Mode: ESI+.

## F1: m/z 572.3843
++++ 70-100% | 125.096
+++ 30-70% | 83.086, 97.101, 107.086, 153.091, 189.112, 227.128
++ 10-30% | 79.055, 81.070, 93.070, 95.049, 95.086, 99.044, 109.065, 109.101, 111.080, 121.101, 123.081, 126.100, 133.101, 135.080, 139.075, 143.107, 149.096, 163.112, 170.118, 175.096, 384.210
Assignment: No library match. Ranked ion formulas (unconfirmed): C27H60NO7P2+ (100% of fragment height). Small ions: 170.118 C9H16NO2+, 163.112 C11H15O+, 149.096 C10H13O+, 143.107 C8H15O2+, 133.101 C10H13+, 123.081 C8H11O+, 121.101 C9H13+, 111.080 C7H11O+, 109.101 C8H13+, 109.065 C7H9O+, 107.086 C8H11+, 99.044 C5H7O2+, 97.101 C7H13+, 95.086 C7H11+, 95.049 C6H7O+, 93.070 C7H9+, 83.086 C6H11+, 81.070 C6H9+, 79.055 C6H7+. Observed at 5.0 min.

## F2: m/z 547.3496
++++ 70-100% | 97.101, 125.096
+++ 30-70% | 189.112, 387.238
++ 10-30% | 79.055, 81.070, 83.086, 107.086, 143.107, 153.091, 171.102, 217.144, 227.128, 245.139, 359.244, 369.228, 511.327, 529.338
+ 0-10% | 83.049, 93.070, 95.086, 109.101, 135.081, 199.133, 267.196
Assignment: C28H51O10+; most likely C28H50O10 as [M+H]+. No structure assigned. Observed at 5.0 min.
Peak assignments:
- 529.338 = C28H49O9+ (H2O lost)
- 511.327 = C28H47O8+ (2 H2O lost)
- 387.238 = C20H35O7+
- 369.228 = C20H33O6+
- 359.244 = C19H35O6+
- 267.196 = C16H27O3+
- 245.139 = C12H21O5+
- 227.128 = C12H19O4+
- 217.144 = C11H21O4+
- 199.133 = C11H19O3+
- 189.112 = C9H17O4+
- 171.102 = C9H15O3+
- 153.091 = C9H13O2+
- 143.107 = C8H15O2+
- 135.081 = C9H11O+
- 109.101 = C8H13+
- 107.086 = C8H11+
- 97.101 = C7H13+
- 95.086 = C7H11+
- 93.070 = C7H9+
- 83.086 = C6H11+
- 83.049 = C5H7O+
- 81.070 = C6H9+
- 79.055 = C6H7+

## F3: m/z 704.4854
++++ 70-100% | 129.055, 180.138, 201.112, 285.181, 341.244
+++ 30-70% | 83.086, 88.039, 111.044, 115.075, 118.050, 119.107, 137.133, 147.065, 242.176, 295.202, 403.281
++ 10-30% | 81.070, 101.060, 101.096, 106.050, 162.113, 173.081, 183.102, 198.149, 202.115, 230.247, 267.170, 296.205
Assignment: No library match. Ranked ion formulas (unconfirmed): C39H66N3O8+ (92% of fragment height). Small ions: 162.113 C7H16NO3+, 147.065 C6H11O4+, 137.133 C10H17+, 129.055 C6H9O3+, 119.107 C6H15O2+, 118.050 C4H8NO3+, 115.075 C6H11O2+, 111.044 C6H7O2+, 106.050 C3H8NO3+, 101.096 C6H13O+, 101.060 C5H9O2+, 88.039 C3H6NO2+, 83.086 C6H11+, 81.070 C6H9+. Observed at 5.0 min.

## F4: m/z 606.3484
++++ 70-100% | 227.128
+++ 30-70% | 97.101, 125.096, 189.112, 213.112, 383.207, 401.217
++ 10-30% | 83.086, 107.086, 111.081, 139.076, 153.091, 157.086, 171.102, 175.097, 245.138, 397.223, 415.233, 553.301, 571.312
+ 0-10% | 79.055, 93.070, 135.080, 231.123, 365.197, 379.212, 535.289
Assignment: Tentative composition C29H52NO12+. Observed at 5.0 min.
Peak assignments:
- 571.312 = C29H47O11+ (H2O + NH3 lost)
- 553.301 = C29H45O10+ (2 H2O + NH3 lost)
- 535.289 = C29H43O9+ (H9NO3 lost)
- 415.233 = C21H35O8+
- 401.217 = C20H33O8+
- 397.223 = C21H33O7+
- 383.207 = C20H31O7+
- 245.138 = C12H21O5+
- 231.123 = C11H19O5+
- 227.128 = C12H19O4+
- 213.112 = C11H17O4+
- 189.112 = C9H17O4+
- 175.097 = C8H15O4+
- 171.102 = C9H15O3+
- 157.086 = C8H13O3+
- 153.091 = C9H13O2+
- 139.076 = C8H11O2+
- 135.080 = C9H11O+
- 111.081 = C7H11O+
- 107.086 = C8H11+
- 97.101 = C7H13+
- 93.070 = C7H9+
- 83.086 = C6H11+
- 79.055 = C6H7+

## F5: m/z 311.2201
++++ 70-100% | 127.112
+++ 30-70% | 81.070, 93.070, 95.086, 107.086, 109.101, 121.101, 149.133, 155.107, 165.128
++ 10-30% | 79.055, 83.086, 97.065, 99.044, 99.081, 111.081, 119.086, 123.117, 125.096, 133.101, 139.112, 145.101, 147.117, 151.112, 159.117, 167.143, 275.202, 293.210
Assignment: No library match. Ranked ion formulas (unconfirmed): C16H32NaO4+ (96% of fragment height). Mass differences fit H2O to 293.210. Small ions: 167.143 C11H19O+, 155.107 C9H15O2+, 151.112 C10H15O+, 149.133 C11H17+, 147.117 C11H15+, 133.101 C10H13+, 127.112 C8H15O+, 123.117 C9H15+, 121.101 C9H13+, 119.086 C9H11+, 111.081 C7H11O+, 109.101 C8H13+, 107.086 C8H11+, 99.081 C6H11O+, 99.044 C5H7O2+, 97.065 C6H9O+, 95.086 C7H11+, 93.070 C7H9+, 83.086 C6H11+, 81.070 C6H9+, 79.055 C6H7+. Observed at 5.1 min.

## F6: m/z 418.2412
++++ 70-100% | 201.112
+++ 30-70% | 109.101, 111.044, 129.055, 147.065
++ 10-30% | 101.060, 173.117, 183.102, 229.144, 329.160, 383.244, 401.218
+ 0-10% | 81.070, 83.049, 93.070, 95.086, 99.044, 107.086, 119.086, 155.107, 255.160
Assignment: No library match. Ranked ion formulas (unconfirmed): C18H37NNaO8+ (89% of fragment height). Small ions: 155.107 C9H15O2+, 147.065 C6H11O4+, 129.055 C6H9O3+, 119.086 C9H11+, 111.044 C6H7O2+, 109.101 C8H13+, 107.086 C8H11+, 101.060 C5H9O2+, 99.044 C5H7O2+, 93.070 C7H9+, 83.049 C5H7O+, 81.070 C6H9+. Observed at 5.1 min.

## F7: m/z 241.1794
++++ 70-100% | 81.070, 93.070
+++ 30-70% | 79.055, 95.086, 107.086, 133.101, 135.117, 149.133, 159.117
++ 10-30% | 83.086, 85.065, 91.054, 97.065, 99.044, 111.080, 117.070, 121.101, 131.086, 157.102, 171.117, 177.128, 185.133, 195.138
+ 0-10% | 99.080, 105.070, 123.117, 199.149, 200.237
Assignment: A weak lead: FA 12:2;O ethyl ester, C14H24O3, [M+H]+. Observed at 5.1 min.
Peak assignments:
- 195.138 = C12H19O2+ (C2H6O lost)
- 177.128 = C12H17O+ (C2H8O2 lost)
- 171.117 = C13H15+ (CH10O3 lost)
- 159.117 = C12H15+ (C2H10O3 lost)
- 157.102 = C12H13+ (C2H12O3 lost)
- 149.133 = C11H17+ (C3H8O3 lost)
- 135.117 = C10H15+
- 131.086 = C10H11+
- 123.117 = C9H15+
- 121.101 = C9H13+
- 117.070 = C9H9+
- 111.080 = C7H11O+
- 107.086 = C8H11+
- 105.070 = C8H9+
- 99.080 = C6H11O+
- 99.044 = C5H7O2+
- 97.065 = C6H9O+
- 95.086 = C7H11+
- 93.070 = C7H9+
- 91.054 = C7H7+
- 85.065 = C5H9O+
- 83.086 = C6H11+
- 81.070 = C6H9+
- 79.055 = C6H7+

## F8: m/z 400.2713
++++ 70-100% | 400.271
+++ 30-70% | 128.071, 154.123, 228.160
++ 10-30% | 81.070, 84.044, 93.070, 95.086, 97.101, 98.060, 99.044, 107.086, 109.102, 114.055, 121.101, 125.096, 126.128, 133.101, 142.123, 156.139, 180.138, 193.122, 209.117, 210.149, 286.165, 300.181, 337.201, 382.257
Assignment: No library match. Ranked ion formulas (unconfirmed): C21H38NO6+ (96% of fragment height). Small ions: 156.139 C9H18NO+, 154.123 C9H16NO+, 142.123 C8H16NO+, 133.101 C10H13+, 128.071 C6H10NO2+, 126.128 C8H16N+, 121.101 C9H13+, 114.055 C5H8NO2+, 109.102 C8H13+, 107.086 C8H11+, 99.044 C5H7O2+, 98.060 C5H8NO+, 97.101 C7H13+, 95.086 C7H11+, 93.070 C7H9+, 84.044 C4H6NO+, 81.070 C6H9+. Often a marker: 84.044 (glutamate or glutamine fragment); isomers are possible. Observed at 5.1 min.

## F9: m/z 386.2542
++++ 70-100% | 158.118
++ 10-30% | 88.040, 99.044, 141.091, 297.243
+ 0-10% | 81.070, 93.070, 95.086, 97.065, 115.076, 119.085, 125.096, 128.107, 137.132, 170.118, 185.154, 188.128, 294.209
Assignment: Tentative composition C20H36NO6+. Observed at 5.1 min.
Peak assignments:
- 297.243 = C18H33O3+ (C2H3NO3 lost)
- 188.128 = C9H18NO3+
- 185.154 = C11H21O2+
- 170.118 = C9H16NO2+
- 158.118 = C8H16NO2+
- 141.091 = C8H13O2+
- 137.132 = C10H17+
- 128.107 = C7H14NO+
- 119.085 = C9H11+
- 115.076 = C6H11O2+
- 99.044 = C5H7O2+
- 97.065 = C6H9O+
- 95.086 = C7H11+
- 93.070 = C7H9+
- 88.040 = C3H6NO2+
- 81.070 = C6H9+

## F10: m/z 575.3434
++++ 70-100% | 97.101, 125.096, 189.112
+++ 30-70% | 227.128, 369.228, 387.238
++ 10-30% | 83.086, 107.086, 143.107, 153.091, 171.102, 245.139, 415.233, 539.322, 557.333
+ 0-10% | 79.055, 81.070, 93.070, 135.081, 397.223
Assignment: Tentative composition C29H51O11+. Observed at 5.1 min.
Peak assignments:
- 557.333 = C29H49O10+ (H2O lost)
- 539.322 = C29H47O9+ (2 H2O lost)
- 415.233 = C21H35O8+
- 397.223 = C21H33O7+
- 387.238 = C20H35O7+
- 369.228 = C20H33O6+
- 245.139 = C12H21O5+
- 227.128 = C12H19O4+
- 189.112 = C9H17O4+
- 171.102 = C9H15O3+
- 153.091 = C9H13O2+
- 143.107 = C8H15O2+
- 135.081 = C9H11O+
- 107.086 = C8H11+
- 97.101 = C7H13+
- 93.070 = C7H9+
- 83.086 = C6H11+
- 81.070 = C6H9+
- 79.055 = C6H7+

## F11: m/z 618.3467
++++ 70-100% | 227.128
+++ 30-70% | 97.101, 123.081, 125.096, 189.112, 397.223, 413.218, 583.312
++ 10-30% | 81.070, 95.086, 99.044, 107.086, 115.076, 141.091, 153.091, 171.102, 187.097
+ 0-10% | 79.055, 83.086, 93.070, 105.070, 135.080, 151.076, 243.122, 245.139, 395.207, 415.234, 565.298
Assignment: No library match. Ranked ion formulas (unconfirmed): C30H52NO12+ (100% of fragment height). Small ions: 171.102 C9H15O3+, 141.091 C8H13O2+, 135.080 C9H11O+, 123.081 C8H11O+, 115.076 C6H11O2+, 107.086 C8H11+, 105.070 C8H9+, 99.044 C5H7O2+, 97.101 C7H13+, 95.086 C7H11+, 93.070 C7H9+, 83.086 C6H11+, 81.070 C6H9+, 79.055 C6H7+. Observed at 5.1 min.

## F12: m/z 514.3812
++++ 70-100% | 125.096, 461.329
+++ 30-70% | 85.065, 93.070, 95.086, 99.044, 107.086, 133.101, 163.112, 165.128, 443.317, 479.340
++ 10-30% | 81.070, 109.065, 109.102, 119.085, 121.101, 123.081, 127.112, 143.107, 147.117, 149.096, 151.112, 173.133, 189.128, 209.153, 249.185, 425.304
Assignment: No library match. No confident formula. Small ions: 173.133 C13H17+, 165.128 C11H17O+, 163.112 C11H15O+, 151.112 C10H15O+, 149.096 C10H13O+, 147.117 C11H15+, 143.107 C8H15O2+, 133.101 C10H13+, 123.081 C8H11O+, 121.101 C9H13+, 119.085 C9H11+, 109.102 C8H13+, 109.065 C7H9O+, 107.086 C8H11+, 99.044 C5H7O2+, 95.086 C7H11+, 93.070 C7H9+, 85.065 C5H9O+, 81.070 C6H9+. Observed at 5.1 min.

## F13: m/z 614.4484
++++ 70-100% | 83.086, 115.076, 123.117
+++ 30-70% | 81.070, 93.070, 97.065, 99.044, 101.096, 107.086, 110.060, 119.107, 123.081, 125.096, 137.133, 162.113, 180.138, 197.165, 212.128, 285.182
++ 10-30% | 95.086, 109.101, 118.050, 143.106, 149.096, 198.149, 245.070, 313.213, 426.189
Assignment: The ion is C30H64NO11+. Likely class: Organooxygen compounds. A better scan would help confirm this. Observed at 5.1 min.
Peak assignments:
- 212.128 = C11H18NO3+
- 198.149 = C11H20NO2+
- 180.138 = C11H18NO+
- 162.113 = C7H16NO3+
- 149.096 = C10H13O+
- 143.106 = C8H15O2+
- 137.133 = C10H17+
- 123.117 = C9H15+
- 123.081 = C8H11O+
- 119.107 = C6H15O2+
- 115.076 = C6H11O2+
- 109.101 = C8H13+
- 107.086 = C8H11+
- 101.096 = C6H13O+
- 99.044 = C5H7O2+
- 97.065 = C6H9O+
- 95.086 = C7H11+
- 93.070 = C7H9+
- 83.086 = C6H11+
- 81.070 = C6H9+

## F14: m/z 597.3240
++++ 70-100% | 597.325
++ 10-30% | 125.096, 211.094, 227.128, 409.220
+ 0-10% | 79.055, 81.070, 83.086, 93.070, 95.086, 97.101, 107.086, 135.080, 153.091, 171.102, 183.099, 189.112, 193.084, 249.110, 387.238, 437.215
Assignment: Tentative composition C29H50NaO11+. Observed at 5.1 min.
Peak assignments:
- 597.325 = C29H50NaO11+ (precursor)
- 437.215 = C21H34NaO8+
- 409.220 = C20H34NaO7+
- 387.238 = C20H35O7+
- 249.110 = C12H18NaO4+
- 227.128 = C12H19O4+
- 211.094 = C9H16NaO4+
- 193.084 = C9H14NaO3+
- 189.112 = C9H17O4+
- 183.099 = C8H16NaO3+
- 171.102 = C9H15O3+
- 153.091 = C9H13O2+
- 135.080 = C9H11O+
- 107.086 = C8H11+
- 97.101 = C7H13+
- 95.086 = C7H11+
- 93.070 = C7H9+
- 83.086 = C6H11+
- 81.070 = C6H9+
- 79.055 = C6H7+

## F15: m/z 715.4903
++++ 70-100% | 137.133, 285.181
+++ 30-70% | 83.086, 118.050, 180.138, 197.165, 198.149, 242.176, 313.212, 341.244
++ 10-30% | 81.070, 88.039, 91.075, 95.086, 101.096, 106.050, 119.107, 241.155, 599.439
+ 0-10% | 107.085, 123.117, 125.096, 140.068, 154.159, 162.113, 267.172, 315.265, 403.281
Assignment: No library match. Ranked ion formulas (unconfirmed): C41H67N2O8+ (100% of fragment height). Small ions: 162.113 C7H16NO3+, 154.159 C10H20N+, 137.133 C10H17+, 123.117 C9H15+, 119.107 C6H15O2+, 118.050 C4H8NO3+, 107.085 C8H11+, 106.050 C3H8NO3+, 101.096 C6H13O+, 95.086 C7H11+, 91.075 C4H11O2+, 88.039 C3H6NO2+, 83.086 C6H11+, 81.070 C6H9+. Observed at 5.1 min.

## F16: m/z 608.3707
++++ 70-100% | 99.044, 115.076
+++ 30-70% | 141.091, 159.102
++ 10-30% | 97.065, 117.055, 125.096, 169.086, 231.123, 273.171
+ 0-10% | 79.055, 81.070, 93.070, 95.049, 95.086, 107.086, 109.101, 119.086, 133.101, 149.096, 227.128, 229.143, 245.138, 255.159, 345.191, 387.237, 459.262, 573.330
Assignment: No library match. Ranked ion formulas (unconfirmed): C35H50N3O6+ (96% of fragment height). Small ions: 159.102 C8H15O3+, 149.096 C10H13O+, 141.091 C8H13O2+, 119.086 C9H11+, 117.055 C5H9O3+, 115.076 C6H11O2+, 109.101 C8H13+, 107.086 C8H11+, 99.044 C5H7O2+, 97.065 C6H9O+, 81.070 C6H9+, 79.055 C6H7+. Observed at 5.1 min.

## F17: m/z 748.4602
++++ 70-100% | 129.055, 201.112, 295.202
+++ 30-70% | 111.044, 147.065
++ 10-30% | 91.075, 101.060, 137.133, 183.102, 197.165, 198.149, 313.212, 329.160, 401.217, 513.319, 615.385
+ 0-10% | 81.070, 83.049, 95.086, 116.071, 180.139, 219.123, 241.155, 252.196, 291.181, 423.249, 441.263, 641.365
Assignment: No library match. No confident formula. Small ions: 137.133 C10H17+, 129.055 C6H9O3+, 116.071 C5H10NO2+, 111.044 C6H7O2+, 101.060 C5H9O2+, 91.075 C4H11O2+, 83.049 C5H7O+, 81.070 C6H9+. Observed at 5.1 min.

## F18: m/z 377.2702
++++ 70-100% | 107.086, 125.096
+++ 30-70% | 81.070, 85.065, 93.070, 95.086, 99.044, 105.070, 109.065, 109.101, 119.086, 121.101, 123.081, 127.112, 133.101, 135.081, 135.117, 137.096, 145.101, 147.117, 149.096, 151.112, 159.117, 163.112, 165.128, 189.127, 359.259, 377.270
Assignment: Tentative composition C23H37O4+. A better scan would help confirm this. Observed at 5.2 min.
Peak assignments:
- 377.270 = C23H37O4+ (precursor)
- 359.259 = C23H35O3+ (H2O lost)
- 189.127 = C13H17O+
- 165.128 = C11H17O+
- 163.112 = C11H15O+
- 159.117 = C12H15+
- 151.112 = C10H15O+
- 149.096 = C10H13O+
- 147.117 = C11H15+
- 145.101 = C11H13+
- 137.096 = C9H13O+
- 135.117 = C10H15+
- 135.081 = C9H11O+
- 133.101 = C10H13+
- 127.112 = C8H15O+
- 123.081 = C8H11O+
- 121.101 = C9H13+
- 119.086 = C9H11+
- 109.101 = C8H13+
- 109.065 = C7H9O+
- 107.086 = C8H11+
- 105.070 = C8H9+
- 99.044 = C5H7O2+
- 95.086 = C7H11+
- 93.070 = C7H9+
- 85.065 = C5H9O+
- 81.070 = C6H9+

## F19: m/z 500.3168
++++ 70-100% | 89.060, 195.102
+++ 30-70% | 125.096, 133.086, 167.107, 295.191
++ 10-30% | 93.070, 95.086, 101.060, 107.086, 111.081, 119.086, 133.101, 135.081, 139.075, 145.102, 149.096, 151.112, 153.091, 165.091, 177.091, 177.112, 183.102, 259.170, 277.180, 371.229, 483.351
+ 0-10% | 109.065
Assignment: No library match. Ranked ion formulas (unconfirmed): C25H46N3O5S+ (100% of fragment height). Small ions: 151.112 C10H15O+, 149.096 C10H13O+, 145.102 C11H13+, 135.081 C9H11O+, 133.101 C10H13+, 133.086 C6H13O3+, 119.086 C9H11+, 111.081 C7H11O+, 109.065 C7H9O+, 107.086 C8H11+, 101.060 C5H9O2+, 95.086 C7H11+, 93.070 C7H9+, 89.060 C4H9O2+. Often a marker: 133.086 (polyethylene glycol unit), 89.060 (polyethylene glycol unit); isomers are possible. Observed at 5.2 min.

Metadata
Organism listed for the study: Homo sapiens
MS platform: Q Exactive
Setting: house
Extract: ethanol
Material: surface swab
Study: Homechem LCMS data
Keywords: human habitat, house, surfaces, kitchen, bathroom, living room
